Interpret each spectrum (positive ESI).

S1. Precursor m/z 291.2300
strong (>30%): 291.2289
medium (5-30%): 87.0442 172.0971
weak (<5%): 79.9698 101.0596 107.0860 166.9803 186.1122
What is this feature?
Unassigned. Elutes at 326 s.

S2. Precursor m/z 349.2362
strong (>30%): 89.0598 133.0860 349.2354 [precursor]
medium (5-30%): 85.1014 [C6H13+] 107.0704 [C4H11O3+] 195.1228 303.2300 [C18H32NaO2+ (loss of CH2O2)]
weak (<5%): 151.0963 [C6H15O4+ (loss of C13H19Na)] 177.1126 303.1981
Annotation?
Ion formula probably C19H34NaO4+. Estimated probability 0.56. Elutes at 320 s.

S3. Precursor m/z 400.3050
strong (>30%): 89.0599 121.0650 [C8H9O+] 165.0911 [C10H13O2+] 199.0732 200.0768 271.1539 [C14H23O5+ (loss of C8H19N)]
medium (5-30%): 83.0858 [C6H11+] 98.9845 101.0962 [C6H13O+] 102.0995 133.0860 143.0106 209.1177 [C12H17O3+ (loss of C10H25NO2)] 299.1629 300.1646 311.2932 [C20H39O2+ (loss of C2H3NO3)] 383.2773 [C22H39O5+ (loss of NH3)]
weak (<5%): 84.0891 93.0698 [C7H9+]
Which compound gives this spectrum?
[M+NH4]+ of C22H38O5; a weak lead is Triton X-45(n=4), CC(C)(C)CC(C)(C)c1ccc(OCCOCCOCCOCCO)cc1 or something close to it. Estimated probability 0.51. Elutes at 315 s.
Structure candidates for C22H38O5 [M+NH4]+, most likely first: Triton X-45(n=4), CC(C)(C)CC(C)(C)c1ccc(OCCOCCOCCOCCO)cc1 35%; not listed 65%

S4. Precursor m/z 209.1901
strong (>30%): 209.1901 [precursor]
medium (5-30%): 107.0858 [C8H11+ (loss of C6H14O)] 111.0807 [C7H11O+ (loss of C7H14)] 125.0964 [C8H13O+ (loss of C6H12)] 139.1122 [C9H15O+ (loss of C5H10)]
weak (<5%): 79.0545 [C6H7+ (loss of C8H18O)] 80.9479 82.9451 83.0496 [C5H7O+ (loss of C9H18)] 83.0856 [C6H11+ (loss of C8H14O)] 85.0647 [C5H9O+ (loss of C9H16)] 85.9367 86.0601 93.0700 [C7H9+ (loss of C7H16O)] 95.0856 [C7H11+ (loss of C7H14O)] 97.0647 [C6H9O+ (loss of C8H16)] 109.1007 [C8H13+ (loss of C6H12O)] 112.9732 117.9596 121.1015 [C9H13+ (loss of C5H12O)] 135.1169 [C10H15+ (loss of C4H10O)] 150.0660 153.1275 [C10H17O+ (loss of C4H8)]
Identity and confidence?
C14H25O+; most likely C14H24O as [M+H]+. No structure assigned. Estimated probability 0.80. Elutes at 326 s.

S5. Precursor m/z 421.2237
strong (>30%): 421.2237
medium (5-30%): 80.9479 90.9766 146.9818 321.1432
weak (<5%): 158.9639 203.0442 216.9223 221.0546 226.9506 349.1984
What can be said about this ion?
Ion formula probably C18H38NaO7S+. This spectrum alone may not be enough to confirm it. Elutes at 318 s.

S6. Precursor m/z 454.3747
strong (>30%): 89.0598 [C4H9O2+] 133.0860 [C6H13O3+]
medium (5-30%): 85.1014 [C6H13+] 177.1124 [C8H17O4+] 283.1746 [C12H27O7+ (loss of C11H25N)] 437.3483 [C23H49O7+ (loss of NH3)]
Identity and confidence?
[M+NH4]+ of C23H48O7; a weak lead is CCCCCCCCCCCOCCOCCOCCOCCOCCOCCO or something close to it. Class: Organooxygen compounds. Estimated probability 0.65. Elutes at 320 s.
Structure candidates for C23H48O7 [M+NH4]+, most likely first: CCCCCCCCCCCOCCOCCOCCOCCOCCOCCO 65%; not listed 35%

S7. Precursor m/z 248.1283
strong (>30%): 216.1021 [C13H14NO2+ (loss of CH4O)] 248.1282 [precursor]
medium (5-30%): 124.0873 125.0903 188.0706 [C11H10NO2+ (loss of C3H8O)] 220.0969 [C12H14NO3+ (loss of C2H4)] 234.1126 [C13H16NO3+ (loss of CH2)]
weak (<5%): 87.0441 [C4H7O2+ (loss of C10H11NO)]
Annotation?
C14H18NO3+; most likely C14H17NO3 as [M+H]+. No structure assigned. Estimated probability 0.88. Elutes at 315 s.

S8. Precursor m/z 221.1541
strong (>30%): 90.9767 165.0915 [C10H13O2+ (loss of C4H8)] 221.1539 [precursor]
medium (5-30%): 80.9480 119.0857 [C9H11+ (loss of C5H10O2)] 137.0599 [C8H9O2+ (loss of C6H12)] 137.0964 [C9H13O+ (loss of C5H8O)] 147.0808 [C10H11O+ (loss of C4H10O)] 151.0756 [C9H11O2+ (loss of C5H10)] 154.8491 161.1335 [C12H17+ (loss of C2H4O2)] 173.9780 175.0404
What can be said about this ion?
Tentatively 2,6-Di-tert-butyl-1,4-benzoquinone, CC(C)(C)C1=CC(=O)C=C(C(C)(C)C)C1=O (C14H20O2, [M+H]+). Estimated probability 0.62. Elutes at 307 s.
Structure candidates for C14H20O2 [M+H]+, most likely first: 2,6-Di-tert-butyl-1,4-benzoquinone, CC(C)(C)C1=CC(=O)C=C(C(C)(C)C)C1=O 62%; CC(C)(C)C1=CC(=O)C(C(C)(C)C)=CC1=O 7%; 2,2,5,7,8-Pentamethyl-6-chromanol, Cc1c(C)c2c(c(C)c1O)CCC(C)(C)O2 6%; 2,6-di(butan-2-yl)cyclohexa-2,5-diene-1,4-dione, CCC(C)C1=CC(=O)C=C(C(C)CC)C1=O 4%; not listed 21%

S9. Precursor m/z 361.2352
strong (>30%): 361.2354 [precursor]
medium (5-30%): 105.0336 [C7H5O+] 106.0369 163.0756 [C10H11O2+ (loss of C10H23NaO2)] 164.0795
weak (<5%): 165.1516 232.7841 266.1873
Annotation?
Ion formula probably C20H34NaO4+. Estimated probability 0.73. Elutes at 315 s.

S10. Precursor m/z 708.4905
strong (>30%): 89.0599 [C4H9O2+] 133.0860 [C6H13O3+] 277.2157 [C18H29O2+]
medium (5-30%): 87.0443 [C4H7O2+] 121.0651 [C8H9O+] 131.0702 [C6H11O3+] 147.0807 [C10H11O+] 165.0916 [C10H13O2+] 177.1121 [C8H17O4+] 233.1895 [C16H25O+] 321.2417 [C20H33O3+] 691.4597 [C36H67O12+ (loss of NH3)] 708.4860 [precursor]
weak (<5%): 641.7668
Best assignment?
Tentatively Octoxynol-11, CC(C)(C)CC(C)(C)c1ccc(OCCOCCOCCOCCOCCOCCOCCOCCOCCOCCOCCO)cc1 (C36H66O12, [M+NH4]+). Estimated probability 0.57. Elutes at 312 s.
Structure candidates for C36H66O12 [M+NH4]+, most likely first: Octoxynol-11, CC(C)(C)CC(C)(C)c1ccc(OCCOCCOCCOCCOCCOCCOCCOCCOCCOCCOCCO)cc1 57%; CCCCCCCCc1ccc(OCCOCCOCCOCCOCCOCCOCCOCCOCCOCCOCCO)cc1 8%; not listed 35%

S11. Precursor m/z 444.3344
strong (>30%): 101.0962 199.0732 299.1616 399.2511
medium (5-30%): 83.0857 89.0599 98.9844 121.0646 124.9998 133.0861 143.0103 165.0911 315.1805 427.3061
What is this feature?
C24H46NO6+; most likely C24H42O6 as [M+NH4]+. No structure assigned. Much of the strong signal is not assigned to this ion. Elutes at 315 s.

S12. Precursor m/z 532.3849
strong (>30%): 89.0598 121.0650 [C8H9O+] 133.0861 165.0911 [C10H13O2+] 233.1900 [C16H25O+ (piece *CCOc1ccc(C(C)(C)CC(C)(C)C)cc1)] 277.2160 [C18H29O2+ (piece *CCOCCOc1ccc(C(C)(C)CC(C)(C)C)cc1)] 403.2318 [C20H35O8+ (piece *c1ccc(OCCOCCOCCOCCOCCOCCOCCO)cc1)] 515.3588 [C28H51O8+ (loss of NH3)]
medium (5-30%): 87.0441 [C4H7O2+] 147.0804 [C10H11O+] 177.1130 209.1163 [C12H17O3+] 321.2406 532.3853 [precursor]
weak (<5%): 177.1259 191.1080 [C12H15O2+] 211.1324 [C12H19O3+] 284.0429
Annotation?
[M+NH4]+ of C28H50O8, probably CC(C)(C)CC(C)(C)c1ccc(OCCOCCOCCOCCOCCOCCOCCO)cc1. Class: Benzene and substituted derivatives. Estimated probability 0.74. Elutes at 314 s.
Structure candidates for C28H50O8 [M+NH4]+, most likely first: CC(C)(C)CC(C)(C)c1ccc(OCCOCCOCCOCCOCCOCCOCCO)cc1 74%; not listed 26%

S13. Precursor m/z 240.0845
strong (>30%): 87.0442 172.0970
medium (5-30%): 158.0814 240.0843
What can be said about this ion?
Formula candidates: C9H15NNaO5+ (score 0.16, explains 100%). Elutes at 311 s.

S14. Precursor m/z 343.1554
strong (>30%): 105.0336 [C7H5O+] 163.0755 [C10H11O2+ (loss of C10H12O3)]
Best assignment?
Tentatively Di(propylene glycol) dibenzoate, CC(COCC(C)OC(=O)c1ccccc1)OC(=O)c1ccccc1 (C20H22O5, [M+H]+). Class: Benzene and substituted derivatives. Estimated probability 0.60. Elutes at 317 s.
Structure candidates for C20H22O5 [M+H]+, most likely first: Di(propylene glycol) dibenzoate, CC(COCC(C)OC(=O)c1ccccc1)OC(=O)c1ccccc1 60%; 2-(2-benzoyloxypropoxy)propyl benzoate, CC(COC(=O)c1ccccc1)OCC(C)OC(=O)c1ccccc1 11%; 3-(3-benzoyloxypropoxy)propyl benzoate, O=C(OCCCOCCCOC(=O)c1ccccc1)c1ccccc1 10%; 2-(1-benzoyloxypropan-2-yloxy)propyl benzoate, CC(COC(=O)c1ccccc1)OC(C)COC(=O)c1ccccc1 9%; not listed 10%

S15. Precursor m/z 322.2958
strong (>30%): 89.0598 151.0967 [C6H15O4+ (loss of C11H25N)]
medium (5-30%): 85.1014 [C6H13+] 133.0856 287.2360 305.2679 [C17H37O4+ (loss of NH3)]
Best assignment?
[M+NH4]+ of C17H36O4; a weak lead is 2-[2-(2-undecoxyethoxy)ethoxy]ethanol, CCCCCCCCCCCOCCOCCOCCO or something close to it. Class: Organooxygen compounds. Estimated probability 0.69. Elutes at 322 s.
Structure candidates for C17H36O4 [M+NH4]+, most likely first: 2-[2-(2-undecoxyethoxy)ethoxy]ethanol, CCCCCCCCCCCOCCOCCOCCO 69%; 2-[2-[2-(9-methyldecoxy)ethoxy]ethoxy]ethanol, CC(C)CCCCCCCCOCCOCCOCCO 7%; not listed 24%

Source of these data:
Acquired on: Q-Exactive
Study design: Non-targeted MS/MS screening of natural products from the methanotroph Methylobacter tundripaludum. Wild type, a knockout mutant and 15N-labelled cultures were analysed, along with chromatographic fractions for structure elucidation.
Preparation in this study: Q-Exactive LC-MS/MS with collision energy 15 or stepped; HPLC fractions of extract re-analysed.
Run type: pooled QC
Dataset: Methylobacter Natural Product Discovery
Repository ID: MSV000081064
